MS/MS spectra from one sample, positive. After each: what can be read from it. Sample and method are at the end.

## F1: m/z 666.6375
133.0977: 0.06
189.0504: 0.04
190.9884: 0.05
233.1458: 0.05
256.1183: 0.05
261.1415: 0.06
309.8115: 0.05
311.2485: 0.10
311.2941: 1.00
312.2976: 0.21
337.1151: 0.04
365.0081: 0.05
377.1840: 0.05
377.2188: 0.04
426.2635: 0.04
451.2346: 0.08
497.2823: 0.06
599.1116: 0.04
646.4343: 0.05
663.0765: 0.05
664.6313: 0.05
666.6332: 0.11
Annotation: Best ion formula, uncertain: C42H84NO4+. tR 9.8 min.

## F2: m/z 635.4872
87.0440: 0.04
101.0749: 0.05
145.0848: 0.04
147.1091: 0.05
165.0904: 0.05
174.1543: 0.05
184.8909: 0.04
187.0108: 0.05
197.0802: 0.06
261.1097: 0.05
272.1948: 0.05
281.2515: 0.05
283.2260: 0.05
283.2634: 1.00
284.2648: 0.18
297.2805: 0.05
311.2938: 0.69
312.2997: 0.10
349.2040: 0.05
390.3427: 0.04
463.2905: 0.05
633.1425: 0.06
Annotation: Best ion formula, uncertain: C38H67O7+. This scan alone may not settle the call. tR 8.6 min.

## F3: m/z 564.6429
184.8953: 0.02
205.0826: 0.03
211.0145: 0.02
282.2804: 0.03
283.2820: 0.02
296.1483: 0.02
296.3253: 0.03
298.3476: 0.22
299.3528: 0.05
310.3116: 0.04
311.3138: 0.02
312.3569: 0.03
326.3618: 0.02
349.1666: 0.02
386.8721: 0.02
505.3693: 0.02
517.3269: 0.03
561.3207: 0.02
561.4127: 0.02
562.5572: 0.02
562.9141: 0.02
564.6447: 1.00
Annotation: Best ion formula, uncertain: C39H82N+. tR 9.9 min.

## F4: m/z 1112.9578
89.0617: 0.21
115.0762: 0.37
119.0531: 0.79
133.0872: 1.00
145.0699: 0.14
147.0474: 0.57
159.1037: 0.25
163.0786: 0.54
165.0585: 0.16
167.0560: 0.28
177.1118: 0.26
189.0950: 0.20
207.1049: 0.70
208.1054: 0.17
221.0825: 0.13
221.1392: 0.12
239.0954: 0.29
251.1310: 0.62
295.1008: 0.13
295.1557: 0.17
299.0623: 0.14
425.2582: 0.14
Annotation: By mass alone: 115.0762 C6H11O2+. tR 9.6 min.

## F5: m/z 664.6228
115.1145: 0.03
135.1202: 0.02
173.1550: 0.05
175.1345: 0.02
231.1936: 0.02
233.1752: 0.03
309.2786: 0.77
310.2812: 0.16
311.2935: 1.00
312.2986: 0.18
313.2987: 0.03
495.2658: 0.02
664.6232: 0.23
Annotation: Tentative formulas, best first: C42H82NO4+ 0.72. Under C42H82NO4+: fragment formulas: 311.2935 C20H39O2+, 309.2786 C20H37O2+. tR 8.8 min.

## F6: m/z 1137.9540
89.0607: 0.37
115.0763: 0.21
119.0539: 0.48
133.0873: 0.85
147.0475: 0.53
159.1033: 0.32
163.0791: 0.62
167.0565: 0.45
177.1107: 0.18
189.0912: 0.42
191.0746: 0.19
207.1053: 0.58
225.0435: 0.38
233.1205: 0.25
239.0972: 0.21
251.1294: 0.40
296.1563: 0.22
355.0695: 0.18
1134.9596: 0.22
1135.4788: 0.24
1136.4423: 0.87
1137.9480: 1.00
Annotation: By mass alone: 115.0763 C6H11O2+, 89.0607 C4H9O2+. Possible markers: 89.0607 (polyethylene glycol unit). tR 9.8 min.

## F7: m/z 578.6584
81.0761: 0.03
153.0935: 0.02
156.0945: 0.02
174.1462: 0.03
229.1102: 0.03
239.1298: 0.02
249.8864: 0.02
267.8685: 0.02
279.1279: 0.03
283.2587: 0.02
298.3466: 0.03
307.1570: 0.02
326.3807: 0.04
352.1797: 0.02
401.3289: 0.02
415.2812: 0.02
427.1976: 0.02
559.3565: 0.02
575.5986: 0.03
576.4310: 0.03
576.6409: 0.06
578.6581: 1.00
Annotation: Best ion formula, uncertain: C40H84N+. tR 8.6 min.

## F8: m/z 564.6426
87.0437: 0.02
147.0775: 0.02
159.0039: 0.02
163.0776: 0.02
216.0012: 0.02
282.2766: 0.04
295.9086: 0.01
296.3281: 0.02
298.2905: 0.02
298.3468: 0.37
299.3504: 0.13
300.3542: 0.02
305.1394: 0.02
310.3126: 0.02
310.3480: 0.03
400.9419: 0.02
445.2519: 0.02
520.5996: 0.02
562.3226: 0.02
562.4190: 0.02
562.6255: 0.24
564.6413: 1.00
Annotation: The ion is C39H82N+. This scan alone may not settle the call. tR 8.8 min.

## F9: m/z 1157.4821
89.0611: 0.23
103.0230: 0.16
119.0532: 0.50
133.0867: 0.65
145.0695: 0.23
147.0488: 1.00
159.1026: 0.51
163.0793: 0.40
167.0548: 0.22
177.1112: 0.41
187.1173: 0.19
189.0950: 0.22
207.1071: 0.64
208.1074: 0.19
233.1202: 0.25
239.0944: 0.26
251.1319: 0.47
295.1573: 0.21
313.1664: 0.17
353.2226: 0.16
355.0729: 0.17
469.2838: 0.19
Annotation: By mass alone: 159.1026 C8H15O3+, 133.0867 C6H13O3+. Possible markers: 133.0867 (polyethylene glycol unit). tR 9.4 min.

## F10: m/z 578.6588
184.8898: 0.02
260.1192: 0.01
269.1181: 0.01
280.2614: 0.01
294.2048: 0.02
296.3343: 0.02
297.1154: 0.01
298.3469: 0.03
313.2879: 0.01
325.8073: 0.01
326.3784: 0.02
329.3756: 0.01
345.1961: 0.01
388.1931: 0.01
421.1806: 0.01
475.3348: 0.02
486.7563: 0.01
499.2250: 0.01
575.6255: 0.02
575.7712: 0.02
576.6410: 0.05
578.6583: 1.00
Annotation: Best ion formula, uncertain: C40H84N+. tR 9.1 min.

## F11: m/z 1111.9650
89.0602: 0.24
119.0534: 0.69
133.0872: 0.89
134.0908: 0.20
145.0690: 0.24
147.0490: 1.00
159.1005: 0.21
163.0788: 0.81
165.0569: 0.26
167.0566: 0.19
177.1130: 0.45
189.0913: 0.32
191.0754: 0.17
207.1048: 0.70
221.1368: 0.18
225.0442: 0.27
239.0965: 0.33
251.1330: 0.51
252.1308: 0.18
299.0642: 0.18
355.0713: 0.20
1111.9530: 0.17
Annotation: By mass alone: 89.0602 C4H9O2+. Possible markers: 89.0602 (polyethylene glycol unit). tR 9.5 min.

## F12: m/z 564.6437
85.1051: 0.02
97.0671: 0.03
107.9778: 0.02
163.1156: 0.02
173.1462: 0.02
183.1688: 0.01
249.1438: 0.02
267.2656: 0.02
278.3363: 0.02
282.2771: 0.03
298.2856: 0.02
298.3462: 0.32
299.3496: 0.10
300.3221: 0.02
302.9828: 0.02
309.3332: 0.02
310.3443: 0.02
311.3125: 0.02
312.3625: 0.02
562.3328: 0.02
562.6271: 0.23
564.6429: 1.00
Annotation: Best ion formula, uncertain: C39H82N+. This scan alone may not settle the call. tR 9.4 min.

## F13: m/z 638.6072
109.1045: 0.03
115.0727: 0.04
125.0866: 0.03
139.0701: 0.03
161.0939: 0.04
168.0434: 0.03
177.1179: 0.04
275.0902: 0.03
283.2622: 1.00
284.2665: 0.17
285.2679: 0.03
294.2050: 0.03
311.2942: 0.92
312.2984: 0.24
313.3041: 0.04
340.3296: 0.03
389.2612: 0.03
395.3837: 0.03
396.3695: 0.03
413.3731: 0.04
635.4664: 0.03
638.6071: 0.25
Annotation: Tentative formulas, best first: C40H80NO4+ 0.61. tR 8.8 min.

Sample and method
Acquired on: maXis
This injection: run type: blank; method: reverse phase C18, ESI positive, maXis Impact HD
Dataset: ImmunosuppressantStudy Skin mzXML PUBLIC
